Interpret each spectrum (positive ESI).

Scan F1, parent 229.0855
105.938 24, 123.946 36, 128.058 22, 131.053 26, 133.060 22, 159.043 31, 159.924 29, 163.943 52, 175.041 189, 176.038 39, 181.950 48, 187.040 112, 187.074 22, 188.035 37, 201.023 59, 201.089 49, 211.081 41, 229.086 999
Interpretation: Best ion formula, uncertain: C14H13O3+. Observed at 327 s.

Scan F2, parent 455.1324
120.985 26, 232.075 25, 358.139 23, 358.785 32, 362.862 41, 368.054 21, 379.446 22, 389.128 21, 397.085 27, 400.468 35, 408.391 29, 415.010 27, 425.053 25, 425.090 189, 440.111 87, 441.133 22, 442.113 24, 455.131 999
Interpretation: Composition C22H24NaO9+; not identified further. This scan alone may not settle the call. Observed at 328 s.

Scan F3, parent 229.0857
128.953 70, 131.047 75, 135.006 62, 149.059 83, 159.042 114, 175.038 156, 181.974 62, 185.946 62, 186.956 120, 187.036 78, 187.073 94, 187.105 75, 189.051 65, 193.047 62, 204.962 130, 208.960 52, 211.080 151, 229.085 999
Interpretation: Best ion formula, uncertain: C14H13O3+. Observed at 330 s.

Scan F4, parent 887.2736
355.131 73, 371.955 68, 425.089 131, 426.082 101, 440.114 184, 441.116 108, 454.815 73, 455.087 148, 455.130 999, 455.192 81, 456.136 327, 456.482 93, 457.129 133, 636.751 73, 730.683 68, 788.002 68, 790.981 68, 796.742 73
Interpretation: Best ion formula, uncertain: C44H48NaO18+. Class: Angucyclines. Confidence 0.61. Observed at 330 s.
Peak assignments: m/z 457.129 C18H26NaO12+; m/z 456.136 C31H20O4+•; m/z 455.192 C22H31O10+; m/z 455.130 C22H24NaO9+; m/z 425.089 C13H22NaO14+

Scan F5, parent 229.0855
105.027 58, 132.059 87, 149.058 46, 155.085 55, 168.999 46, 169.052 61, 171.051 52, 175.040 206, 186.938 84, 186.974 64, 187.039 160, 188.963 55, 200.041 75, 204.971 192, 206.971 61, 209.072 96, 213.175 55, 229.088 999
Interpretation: Precursor loses C3H6 to 187.039, C2H2O3 to 155.085. Fragments with one fitting formula: 155.085 C12H11+. No formula scored well. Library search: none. Observed at 331 s.

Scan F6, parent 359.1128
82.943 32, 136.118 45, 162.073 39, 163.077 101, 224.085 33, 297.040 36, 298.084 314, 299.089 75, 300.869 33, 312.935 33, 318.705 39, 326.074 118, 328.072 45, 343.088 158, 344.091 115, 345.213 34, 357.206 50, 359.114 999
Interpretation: Composition C19H19O7+; not identified further. Observed at 335 s.

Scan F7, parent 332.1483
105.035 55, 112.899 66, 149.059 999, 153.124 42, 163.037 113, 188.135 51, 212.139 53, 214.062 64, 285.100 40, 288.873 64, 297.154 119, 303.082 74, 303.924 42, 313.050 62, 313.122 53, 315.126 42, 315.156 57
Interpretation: Composition C18H22NO5+; not identified further. This scan alone may not settle the call. Confidence 0.93. Observed at 335 s.
Peak assignments: m/z 149.059 C9H9O2+

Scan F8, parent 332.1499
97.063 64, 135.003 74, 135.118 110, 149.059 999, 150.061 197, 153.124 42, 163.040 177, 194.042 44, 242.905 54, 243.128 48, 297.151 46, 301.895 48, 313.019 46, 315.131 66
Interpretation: Composition C18H22NO5+; not identified further. This scan alone may not settle the call. Confidence 0.93. Observed at 336 s.
Peak assignments: m/z 149.059 C9H9O2+

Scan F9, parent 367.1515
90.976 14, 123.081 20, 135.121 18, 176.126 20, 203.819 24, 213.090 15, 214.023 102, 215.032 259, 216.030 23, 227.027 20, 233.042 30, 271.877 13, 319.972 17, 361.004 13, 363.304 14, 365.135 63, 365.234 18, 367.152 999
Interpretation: Likely formula C20H24O5 ([M+Na]+, ion C20H24NaO5+). Confidence 0.84. Observed at 338 s.
Peak assignments: m/z 367.152 C20H24NaO5+ (precursor); m/z 233.042 C10H10NaO5+; m/z 215.032 C10H8NaO4+; m/z 214.023 C10H7NaO4+•; m/z 213.090 C14H13O2+; m/z 123.081 C8H11O+

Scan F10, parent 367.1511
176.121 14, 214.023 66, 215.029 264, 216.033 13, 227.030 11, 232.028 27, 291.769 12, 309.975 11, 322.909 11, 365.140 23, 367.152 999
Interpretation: Best ion formula, uncertain: C20H24NaO5+. This scan alone may not settle the call. Observed at 339 s.

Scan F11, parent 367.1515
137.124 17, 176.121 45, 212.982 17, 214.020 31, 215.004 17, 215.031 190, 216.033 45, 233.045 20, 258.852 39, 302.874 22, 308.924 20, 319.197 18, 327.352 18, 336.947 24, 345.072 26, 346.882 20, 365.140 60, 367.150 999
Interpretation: Likely formula C20H24O5 ([M+Na]+, ion C20H24NaO5+). Observed at 342 s.

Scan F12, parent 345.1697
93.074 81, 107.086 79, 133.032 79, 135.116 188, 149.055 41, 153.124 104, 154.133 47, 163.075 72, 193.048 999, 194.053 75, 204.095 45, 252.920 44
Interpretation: Composition C20H25O5+; not identified further. This scan alone may not settle the call. Observed at 342 s.

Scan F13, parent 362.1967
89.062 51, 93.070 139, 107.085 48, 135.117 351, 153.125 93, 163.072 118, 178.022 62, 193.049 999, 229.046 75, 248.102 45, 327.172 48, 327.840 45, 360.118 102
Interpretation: Composition C20H28NO5+; not identified further. This scan alone may not settle the call. Confidence 0.92. Observed at 342 s.
Peak assignments: m/z 193.049 C10H9O4+; m/z 135.117 C10H15+; m/z 107.085 C8H11+; m/z 93.070 C7H9+

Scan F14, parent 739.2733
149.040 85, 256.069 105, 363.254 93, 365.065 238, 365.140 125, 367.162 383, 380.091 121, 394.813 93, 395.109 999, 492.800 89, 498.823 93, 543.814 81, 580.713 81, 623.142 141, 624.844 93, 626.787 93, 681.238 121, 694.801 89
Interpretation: Best ion formula, uncertain: C40H44NaO12+. This scan alone may not settle the call. Confidence 0.81. Observed at 342 s.
Peak assignments: m/z 395.109 C20H20NaO7+; m/z 365.140 C13H26NaO10+; m/z 365.065 C20H13O7+

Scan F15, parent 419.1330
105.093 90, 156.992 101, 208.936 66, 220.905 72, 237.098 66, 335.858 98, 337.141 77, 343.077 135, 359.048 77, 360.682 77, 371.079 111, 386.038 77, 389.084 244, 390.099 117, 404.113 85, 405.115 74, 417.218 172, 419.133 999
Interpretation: Likely formula C21H22O9 ([M+H]+, ion C21H23O9+). Observed at 344 s.

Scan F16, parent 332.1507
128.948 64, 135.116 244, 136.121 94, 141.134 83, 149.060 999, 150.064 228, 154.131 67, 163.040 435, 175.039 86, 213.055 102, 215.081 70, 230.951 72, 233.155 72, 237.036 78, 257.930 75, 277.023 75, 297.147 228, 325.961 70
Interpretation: Best ion formula, uncertain: C18H22NO5+. This scan alone may not settle the call. Confidence 0.87. Observed at 346 s.
Peak assignments: m/z 213.055 C13H9O3+; m/z 175.039 C10H7O3+; m/z 163.040 C9H7O3+; m/z 149.060 C9H9O2+; m/z 135.116 C10H15+

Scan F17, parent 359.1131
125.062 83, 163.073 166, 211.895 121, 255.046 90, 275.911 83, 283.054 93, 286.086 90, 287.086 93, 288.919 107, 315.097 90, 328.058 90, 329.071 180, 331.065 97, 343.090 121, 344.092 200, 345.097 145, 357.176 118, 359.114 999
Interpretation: Composition C19H19O7+; not identified further. This scan alone may not settle the call. Observed at 349 s.

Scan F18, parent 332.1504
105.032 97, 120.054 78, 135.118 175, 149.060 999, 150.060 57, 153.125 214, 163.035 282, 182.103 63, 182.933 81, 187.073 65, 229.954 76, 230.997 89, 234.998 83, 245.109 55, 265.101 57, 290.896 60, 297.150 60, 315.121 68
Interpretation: Composition C18H22NO5+; not identified further. This scan alone may not settle the call. Confidence 0.92. Observed at 353 s.
Peak assignments: m/z 182.103 C6H16NO5+; m/z 149.060 C9H9O2+; m/z 135.118 C10H15+

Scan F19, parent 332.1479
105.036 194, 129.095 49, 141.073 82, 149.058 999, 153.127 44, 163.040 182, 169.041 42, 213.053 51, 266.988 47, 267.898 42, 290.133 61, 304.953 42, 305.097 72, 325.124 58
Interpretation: Composition C18H22NO5+; not identified further. This scan alone may not settle the call. Some main peaks are unassigned, so the spectrum may be mixed. Observed at 355 s.

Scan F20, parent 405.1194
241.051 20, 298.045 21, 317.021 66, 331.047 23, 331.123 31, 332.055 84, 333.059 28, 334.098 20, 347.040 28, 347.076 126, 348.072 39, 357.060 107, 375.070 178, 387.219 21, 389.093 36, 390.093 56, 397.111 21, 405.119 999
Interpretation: Likely formula C20H20O9 ([M+H]+, ion C20H21O9+). Class: Flavonoids. This scan alone may not settle the call. Confidence 0.78. Observed at 357 s.
Ranked candidates for C20H20O9 [M+H]+: 0.13 5,3'-dihydroxy-3,6,7,8,4'-pentamethoxyflavone, COc1ccc(-c2oc3c(OC)c(OC)c(OC)c(O)c3c(=O)c2OC)cc1O; 0.13 5,4'-Dihydroxy-3,6,7,8,3'-pentamethoxyflavone, COc1cc(-c2oc3c(OC)c(OC)c(OC)c(O)c3c(=O)c2OC)ccc1O; 0.10 COc1ccc(-c2oc3c(OC)c(OC)c(O)c(O)c3c(=O)c2OC)cc1OC; 0.03 3,5-dihydroxy-6,7,8,3',4'-pentamethoxyflavone, COc1ccc(-c2oc3c(OC)c(OC)c(OC)c(O)c3c(=O)c2O)cc1OC; 0.61 not listed
Peak assignments: m/z 405.119 C20H21O9+ (precursor); m/z 390.093 C19H18O9+•; m/z 375.070 C18H15O9+; m/z 357.060 C18H13O8+; m/z 347.076 C17H15O8+; m/z 347.040 C16H11O9+

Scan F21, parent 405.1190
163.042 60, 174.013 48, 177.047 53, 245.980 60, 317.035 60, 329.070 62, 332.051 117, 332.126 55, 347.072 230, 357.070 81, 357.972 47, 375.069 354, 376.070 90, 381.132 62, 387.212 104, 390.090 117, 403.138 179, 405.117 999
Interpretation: Composition C20H21O9+; not identified further. This scan alone may not settle the call. Observed at 358 s.

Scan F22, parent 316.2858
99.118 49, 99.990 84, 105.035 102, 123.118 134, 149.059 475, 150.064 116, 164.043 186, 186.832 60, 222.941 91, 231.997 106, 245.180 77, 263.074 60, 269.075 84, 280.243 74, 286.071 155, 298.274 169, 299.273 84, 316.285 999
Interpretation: Best ion formula, uncertain: C18H38NO3+. This scan alone may not settle the call. Observed at 359 s.

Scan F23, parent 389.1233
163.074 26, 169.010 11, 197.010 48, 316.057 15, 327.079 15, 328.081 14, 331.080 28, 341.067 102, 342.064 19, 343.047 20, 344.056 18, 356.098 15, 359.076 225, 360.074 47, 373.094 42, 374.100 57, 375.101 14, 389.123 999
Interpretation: Likely formula C20H20O8 ([M+H]+, ion C20H21O8+). Class: Flavonoids. This scan alone may not settle the call. Confidence 0.88. Observed at 361 s.
Peak assignments: m/z 389.123 C20H21O8+ (precursor); m/z 374.100 C19H18O8+•; m/z 359.076 C18H15O8+; m/z 331.080 C17H15O7+

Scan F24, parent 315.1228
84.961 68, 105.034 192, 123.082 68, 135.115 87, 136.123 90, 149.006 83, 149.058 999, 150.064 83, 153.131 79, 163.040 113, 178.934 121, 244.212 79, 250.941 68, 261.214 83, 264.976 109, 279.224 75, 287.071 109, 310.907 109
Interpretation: Best ion formula, uncertain: C18H19O5+. Some main peaks are unassigned, so the spectrum may be mixed. Observed at 362 s.

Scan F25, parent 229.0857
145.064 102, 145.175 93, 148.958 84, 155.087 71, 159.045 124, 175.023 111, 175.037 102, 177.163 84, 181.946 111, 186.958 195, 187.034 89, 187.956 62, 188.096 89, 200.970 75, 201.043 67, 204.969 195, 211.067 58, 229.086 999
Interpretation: Composition C14H13O3+; not identified further. This scan alone may not settle the call. Observed at 362 s.

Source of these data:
Sample origin: Citrus sinensis
MS platform: maXis 4G
Preparation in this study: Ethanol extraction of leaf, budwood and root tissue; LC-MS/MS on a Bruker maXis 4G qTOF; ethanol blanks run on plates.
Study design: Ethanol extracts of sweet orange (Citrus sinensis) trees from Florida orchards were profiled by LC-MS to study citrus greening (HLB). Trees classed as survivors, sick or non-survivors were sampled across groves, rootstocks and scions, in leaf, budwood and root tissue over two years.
Strain: Ruby Red scion
Material: Budwood
Genotype: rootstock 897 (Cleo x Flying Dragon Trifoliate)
Extract: ethanol
Health: Sick
Disease rating: 3
Setting: orchard grove
Title: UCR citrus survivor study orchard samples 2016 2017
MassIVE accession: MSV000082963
